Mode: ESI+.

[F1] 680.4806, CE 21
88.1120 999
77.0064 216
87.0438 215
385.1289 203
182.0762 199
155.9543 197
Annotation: Ion formula C42H67NO4P+; adduct and structure open. Another ion of the same compound would help confirm this. Retention 12.7 min.

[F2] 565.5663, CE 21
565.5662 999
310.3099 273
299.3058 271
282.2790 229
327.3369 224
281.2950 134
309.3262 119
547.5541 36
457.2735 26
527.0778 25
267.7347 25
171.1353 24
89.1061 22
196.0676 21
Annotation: Likely N-[2-(hexadecanoylamino)ethyl]octadecanamide, CCCCCCCCCCCCCCCCCC(=O)NCCNC(=O)CCCCCCCCCCCCCCC or a close isomer (C36H72N2O2, [M+H]+). (p = 0.72). Retention 12.7 min.
Possible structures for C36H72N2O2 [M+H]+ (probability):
  N-[2-(hexadecanoylamino)ethyl]octadecanamide, CCCCCCCCCCCCCCCCCC(=O)NCCNC(=O)CCCCCCCCCCCCCCC, p=72%
  not listed, p=28%

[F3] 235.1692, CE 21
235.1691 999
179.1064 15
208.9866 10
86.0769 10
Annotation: Best ion formula, uncertain: C15H23O2+. Retention 12.6 min.

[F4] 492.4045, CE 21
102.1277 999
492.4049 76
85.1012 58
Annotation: Best ion formula, uncertain: C30H54NO4+. (p = 0.62). Retention 12.6 min.

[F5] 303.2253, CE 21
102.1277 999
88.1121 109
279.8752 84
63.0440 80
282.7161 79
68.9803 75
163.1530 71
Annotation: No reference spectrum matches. Formula: undetermined. Retention 12.6 min.

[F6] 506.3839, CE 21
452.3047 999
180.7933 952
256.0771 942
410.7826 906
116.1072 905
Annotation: Best ion formula, uncertain: C30H52NO5+. A better scan would help confirm this. Some main peaks are unassigned, so the spectrum may be mixed. Retention 12.8 min.

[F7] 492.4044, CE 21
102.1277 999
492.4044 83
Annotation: Best ion formula, uncertain: C30H54NO4+. (p = 0.81). Retention 12.8 min.

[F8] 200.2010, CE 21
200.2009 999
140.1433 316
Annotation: C12H26NO+; most likely C12H25NO as [M+H]+. No structure assigned. (p = 0.76). Retention 12.7 min.

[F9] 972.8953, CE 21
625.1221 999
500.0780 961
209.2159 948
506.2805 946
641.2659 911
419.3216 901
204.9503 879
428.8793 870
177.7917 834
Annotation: Best ion formula, uncertain: C62H118NO6+. Some main peaks are unassigned, so the spectrum may be mixed. Retention 12.8 min.

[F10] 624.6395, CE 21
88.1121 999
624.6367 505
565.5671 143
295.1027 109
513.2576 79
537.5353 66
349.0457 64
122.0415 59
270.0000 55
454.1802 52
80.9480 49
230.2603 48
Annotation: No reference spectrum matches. Candidate ion formulas, none certain: C39H82N3O2+, score 0.13. Neutral losses: C3H9N to 565.5671. Retention 12.7 min.

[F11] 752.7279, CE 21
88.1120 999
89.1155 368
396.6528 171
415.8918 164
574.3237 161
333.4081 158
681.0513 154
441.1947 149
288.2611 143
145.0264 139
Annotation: Ion formula C51H94NO2+; adduct and structure open. A better scan would help confirm this. Some main peaks are unassigned, so the spectrum may be mixed. Retention 12.8 min.

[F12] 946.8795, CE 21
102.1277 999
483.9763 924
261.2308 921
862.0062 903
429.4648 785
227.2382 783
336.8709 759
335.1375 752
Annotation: Best ion formula, uncertain: C60H116NO6+. Retention 12.7 min.

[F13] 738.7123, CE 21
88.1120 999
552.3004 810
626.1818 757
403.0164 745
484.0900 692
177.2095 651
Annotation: Best ion formula, uncertain: C50H92NO2+. Some main peaks are unassigned, so the spectrum may be mixed. Retention 12.8 min.

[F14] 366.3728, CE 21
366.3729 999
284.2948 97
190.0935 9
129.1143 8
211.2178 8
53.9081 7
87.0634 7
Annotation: Best ion formula, uncertain: C24H48NO+. (p = 0.69). Retention 12.7 min.
Possible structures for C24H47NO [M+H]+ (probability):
  N-cyclohexyloctadecanamide, CCCCCCCCCCCCCCCCCC(=O)NC1CCCCC1, p=12%
  not listed, p=88%

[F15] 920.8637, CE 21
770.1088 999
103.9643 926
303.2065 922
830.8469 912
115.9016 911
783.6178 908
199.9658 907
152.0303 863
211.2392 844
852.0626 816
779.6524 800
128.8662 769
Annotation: Best ion formula, uncertain: C58H114NO6+. Some main peaks are unassigned, so the spectrum may be mixed. Retention 12.6 min.

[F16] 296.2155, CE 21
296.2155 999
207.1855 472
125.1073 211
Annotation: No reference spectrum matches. Candidate ion formulas, none certain: C16H30N3S+, score 0.76. If right, neutral C16H29N3S, [M+H]+. Retention 12.6 min.

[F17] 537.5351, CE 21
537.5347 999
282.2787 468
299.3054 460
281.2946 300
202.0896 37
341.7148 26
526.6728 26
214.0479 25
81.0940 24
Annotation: Likely N-[2-(hexadecanoylamino)ethyl]hexadecanamide, CCCCCCCCCCCCCCCC(=O)NCCNC(=O)CCCCCCCCCCCCCCC or a close isomer (C34H68N2O2, [M+H]+). Likely class: Fatty Acyls. (p = 0.71). Retention 12.6 min.
Possible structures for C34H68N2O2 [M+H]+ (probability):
  N-[2-(hexadecanoylamino)ethyl]hexadecanamide, CCCCCCCCCCCCCCCC(=O)NCCNC(=O)CCCCCCCCCCCCCCC, p=71%
  2-hexyl-N-[2-(2-hexyldecanoylamino)ethyl]decanamide, CCCCCCCCC(CCCCCC)C(=O)NCCNC(=O)C(CCCCCC)CCCCCCCC, p=4%
  not listed, p=25%

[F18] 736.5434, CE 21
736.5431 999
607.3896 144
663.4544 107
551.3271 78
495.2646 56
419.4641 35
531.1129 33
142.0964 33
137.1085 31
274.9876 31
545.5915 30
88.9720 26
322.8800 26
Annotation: Best ion formula, uncertain: C51H71NNaO+. A better scan would help confirm this. (p = 0.81). Retention 12.7 min.

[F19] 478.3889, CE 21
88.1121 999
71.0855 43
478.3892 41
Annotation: Best ion formula, uncertain: C29H52NO4+. (p = 0.78). Retention 12.6 min.

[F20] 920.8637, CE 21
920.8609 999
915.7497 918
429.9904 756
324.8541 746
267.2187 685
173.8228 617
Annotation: Best ion formula, uncertain: C58H114NO6+. A better scan would help confirm this. Some main peaks are unassigned, so the spectrum may be mixed. Retention 12.6 min.

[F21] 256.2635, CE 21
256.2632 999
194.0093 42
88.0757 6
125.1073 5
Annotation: Ion formula C16H34NO+; adduct and structure open. May be an in-source fragment. Retention 12.7 min.

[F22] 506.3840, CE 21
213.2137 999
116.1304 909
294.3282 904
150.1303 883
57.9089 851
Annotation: Best ion formula, uncertain: C30H52NO5+. A better scan would help confirm this. Some main peaks are unassigned, so the spectrum may be mixed. Retention 12.6 min.

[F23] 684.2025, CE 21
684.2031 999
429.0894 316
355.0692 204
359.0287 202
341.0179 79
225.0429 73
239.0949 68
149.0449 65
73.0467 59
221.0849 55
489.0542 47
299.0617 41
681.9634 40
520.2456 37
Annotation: Likely siloxane background ion. (p = 0.95). Retention 12.8 min.

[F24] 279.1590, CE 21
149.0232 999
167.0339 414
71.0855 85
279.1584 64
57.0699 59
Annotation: Tentatively MEHP, CCCCC(CC)COC(=O)c1ccccc1C(=O)O (C16H22O4, [M+H]+). Likely class: Benzene and substituted derivatives. (p = 0.67). Retention 12.6 min.
Possible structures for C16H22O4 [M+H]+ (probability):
  MEHP, CCCCC(CC)COC(=O)c1ccccc1C(=O)O, p=67%
  Octyl hydrogen phthalate, CCCCCCCCOC(=O)c1ccccc1C(=O)O, p=4%
  not listed, p=29%

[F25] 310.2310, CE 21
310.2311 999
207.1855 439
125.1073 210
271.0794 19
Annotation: Best ion formula, uncertain: C17H32N3S+. A better scan would help confirm this. (p = 0.79). Retention 12.6 min.
Possible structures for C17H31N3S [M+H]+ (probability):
  N,N'-dicyclohexylthiomorpholine-4-carboximidamide, C1CCC(N=C(NC2CCCCC2)N2CCSCC2)CC1, p=10%
  not listed, p=90%

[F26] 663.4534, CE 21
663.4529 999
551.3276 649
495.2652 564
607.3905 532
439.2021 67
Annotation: Likely Tris(2,4-di-tert-butylphenyl)phosphate, CC(C)(C)c1ccc(OP(=O)(Oc2ccc(C(C)(C)C)cc2C(C)(C)C)Oc2ccc(C(C)(C)C)cc2C(C)(C)C)c(C(C)(C)C)c1 (C42H63O4P, [M+H]+). Likely class: Organic phosphoric acids and derivatives. (p = 0.81). Retention 12.6 min.
Possible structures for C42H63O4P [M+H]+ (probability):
  Tris(2,4-di-tert-butylphenyl)phosphate, CC(C)(C)c1ccc(OP(=O)(Oc2ccc(C(C)(C)C)cc2C(C)(C)C)Oc2ccc(C(C)(C)C)cc2C(C)(C)C)c(C(C)(C)C)c1, p=81%
  not listed, p=19%

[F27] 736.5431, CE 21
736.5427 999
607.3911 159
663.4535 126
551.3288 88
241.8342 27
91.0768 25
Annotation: Best ion formula, uncertain: C51H71NNaO+. (p = 0.82). Retention 12.6 min.

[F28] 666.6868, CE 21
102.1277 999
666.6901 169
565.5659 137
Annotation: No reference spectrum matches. Candidate ion formulas, none certain: C42H88N3O2+, score 0.50. Retention 12.7 min.

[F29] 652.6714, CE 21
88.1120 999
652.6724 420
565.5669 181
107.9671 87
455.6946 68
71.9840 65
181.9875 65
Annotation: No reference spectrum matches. Candidate ion formulas, none certain: C41H86N3O2+, score 0.24. Retention 12.6 min.

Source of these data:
Organism: Homo sapiens; human cytomegalovirus
Acquired on: Thermo Orbitrap Exploris 240
Preparation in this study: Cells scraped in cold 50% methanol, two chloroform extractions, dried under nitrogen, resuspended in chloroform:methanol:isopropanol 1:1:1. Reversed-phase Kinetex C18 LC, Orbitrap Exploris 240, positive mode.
Dose: 100 ug/mL
Method: positive mode, reversed phase C18
Treatment: HCMV infection with phosphonoacetic acid
Time: 72 hours post infection
Strain: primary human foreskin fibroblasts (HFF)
Material: cultured primary fibroblast cells
Dataset: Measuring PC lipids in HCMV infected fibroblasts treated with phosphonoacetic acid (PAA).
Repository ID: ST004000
